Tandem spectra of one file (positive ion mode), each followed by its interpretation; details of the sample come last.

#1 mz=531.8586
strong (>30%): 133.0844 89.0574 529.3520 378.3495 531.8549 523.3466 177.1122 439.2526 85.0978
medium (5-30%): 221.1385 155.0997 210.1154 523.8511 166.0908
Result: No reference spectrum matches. Formula: undetermined. Retention time: 6.0 min.

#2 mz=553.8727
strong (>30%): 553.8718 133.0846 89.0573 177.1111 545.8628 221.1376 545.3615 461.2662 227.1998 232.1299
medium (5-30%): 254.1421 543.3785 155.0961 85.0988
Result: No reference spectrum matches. Formula: undetermined. Retention time: 6.0 min.

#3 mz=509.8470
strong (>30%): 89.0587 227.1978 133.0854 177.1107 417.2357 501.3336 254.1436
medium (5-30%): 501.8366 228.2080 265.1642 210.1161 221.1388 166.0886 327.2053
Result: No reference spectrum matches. Formula: undetermined. Fragments with one fitting formula: 133.0854 C6H13O3+. Possible markers: 133.0854 (polyethylene glycol unit). Retention time: 6.0 min.
